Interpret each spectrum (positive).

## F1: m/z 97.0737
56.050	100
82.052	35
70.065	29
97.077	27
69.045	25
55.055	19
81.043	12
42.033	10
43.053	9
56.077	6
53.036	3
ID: Low-mass fragments fit 70.065 C4H8N+, 43.053 C3H7+, 42.033 C2H4N+. Often a marker: 70.065 (proline immonium); isomers are possible. Formula: undetermined. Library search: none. Eluted at 6642 s.

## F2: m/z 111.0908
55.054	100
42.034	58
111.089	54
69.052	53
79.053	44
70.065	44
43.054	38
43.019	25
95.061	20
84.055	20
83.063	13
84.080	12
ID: Losses from the precursor: HCN to 84.080. Low-mass fragments fit 70.065 C4H8N+, 55.054 C4H7+, 42.034 C2H4N+. Often a marker: 70.065 (proline immonium); isomers are possible. Formula: undetermined. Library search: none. Eluted at 6669 s.

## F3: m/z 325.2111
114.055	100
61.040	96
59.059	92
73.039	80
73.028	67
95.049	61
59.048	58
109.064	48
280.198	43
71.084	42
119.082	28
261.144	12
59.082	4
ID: Low-mass fragments fit 114.055 C5H8NO2+, 73.039 C2H5N2O+, 73.028 C3H5O2+. Formula: undetermined. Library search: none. Eluted at 6757 s.

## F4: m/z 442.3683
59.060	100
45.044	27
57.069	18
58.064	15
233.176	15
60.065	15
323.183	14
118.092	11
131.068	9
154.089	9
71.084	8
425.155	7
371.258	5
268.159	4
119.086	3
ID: Low-mass fragments fit 59.060 C2H7N2+, 58.064 C3H8N+, 57.069 C4H9+. Formula: undetermined. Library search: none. Eluted at 6764 s.

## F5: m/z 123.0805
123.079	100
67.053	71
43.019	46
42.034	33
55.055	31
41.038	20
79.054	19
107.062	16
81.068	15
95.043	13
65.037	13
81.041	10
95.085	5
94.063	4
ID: Tentative composition C8H11O+. This scan alone may not settle the call. Eluted at 6897 s.

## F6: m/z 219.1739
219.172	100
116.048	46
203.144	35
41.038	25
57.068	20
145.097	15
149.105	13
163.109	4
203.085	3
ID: Tentative composition C15H23O+. Eluted at 6915 s.

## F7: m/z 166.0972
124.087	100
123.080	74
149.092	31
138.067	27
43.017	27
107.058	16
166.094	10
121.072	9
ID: Losses from the precursor: C2H4 to 138.067, C2H2O to 124.087. Ion C8H12N3O+, likely [M+H]+ of C8H11N3O; structure open. Eluted at 6948 s.

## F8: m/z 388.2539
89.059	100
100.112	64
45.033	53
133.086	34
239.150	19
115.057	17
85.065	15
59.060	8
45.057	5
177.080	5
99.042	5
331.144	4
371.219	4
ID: Tentative composition C16H38NO9+. Eluted at 6950 s.

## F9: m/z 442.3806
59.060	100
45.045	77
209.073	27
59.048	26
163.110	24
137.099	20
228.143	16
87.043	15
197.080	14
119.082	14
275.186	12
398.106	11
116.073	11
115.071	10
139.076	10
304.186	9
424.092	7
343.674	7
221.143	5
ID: Low-mass fragments fit 87.043 C4H7O2+, 59.060 C2H7N2+. Formula: undetermined. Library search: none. Eluted at 6971 s.

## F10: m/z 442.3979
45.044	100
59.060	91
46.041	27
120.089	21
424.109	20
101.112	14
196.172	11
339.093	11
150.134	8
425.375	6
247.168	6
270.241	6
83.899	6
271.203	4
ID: Low-mass fragments fit 59.060 C2H7N2+. Formula candidates: C25H52N3O3+ 0.43. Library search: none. Eluted at 7006 s.

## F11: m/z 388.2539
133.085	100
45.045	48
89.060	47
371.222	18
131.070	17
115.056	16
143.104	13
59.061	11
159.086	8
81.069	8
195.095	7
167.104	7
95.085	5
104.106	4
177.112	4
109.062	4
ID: Tentative composition C16H38NO9+. Eluted at 7036 s.

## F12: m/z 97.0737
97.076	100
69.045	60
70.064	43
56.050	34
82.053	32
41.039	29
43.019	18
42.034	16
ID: Low-mass fragments fit 70.064 C4H8N+. Often a marker: 70.064 (proline immonium); isomers are possible. Formula: undetermined. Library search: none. Eluted at 7076 s.

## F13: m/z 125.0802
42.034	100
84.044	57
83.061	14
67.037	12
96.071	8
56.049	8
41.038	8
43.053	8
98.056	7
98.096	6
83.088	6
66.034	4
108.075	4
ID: Low-mass fragments fit 56.049 C3H6N+, 42.034 C2H4N+. Formula: undetermined. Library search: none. Eluted at 7079 s.

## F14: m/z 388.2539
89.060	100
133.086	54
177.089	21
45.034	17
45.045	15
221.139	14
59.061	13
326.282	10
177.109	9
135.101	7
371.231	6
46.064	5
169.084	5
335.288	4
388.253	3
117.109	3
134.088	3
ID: Low-mass fragments fit 89.060 C4H9O2+, 59.061 C2H7N2+, 45.034 C2H5O+. Often a marker: 89.060 (polyethylene glycol unit); isomers are possible. Formula candidates: C17H34N5O5+ 0.15. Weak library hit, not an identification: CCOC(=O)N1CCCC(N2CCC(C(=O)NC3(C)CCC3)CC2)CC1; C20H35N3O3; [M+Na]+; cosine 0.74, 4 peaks. Eluted at 7135 s.

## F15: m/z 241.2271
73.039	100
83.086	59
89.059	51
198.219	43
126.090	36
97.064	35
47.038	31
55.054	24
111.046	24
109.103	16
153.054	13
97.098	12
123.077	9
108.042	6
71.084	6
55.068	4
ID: Low-mass fragments fit 83.086 C6H11+, 73.039 C2H5N2O+, 55.054 C4H7+. Formula: undetermined. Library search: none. Eluted at 7184 s.

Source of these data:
Organism or sample type: Homo sapiens
Mass spectrometer: 6545 Q-TOF LC/MS
Study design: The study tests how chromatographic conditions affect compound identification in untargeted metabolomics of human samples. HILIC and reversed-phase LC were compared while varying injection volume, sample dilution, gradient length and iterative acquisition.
Sample: dose: 10 uL injection
Dataset: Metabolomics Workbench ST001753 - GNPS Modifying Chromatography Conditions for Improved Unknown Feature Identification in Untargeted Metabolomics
Tags: GNPS
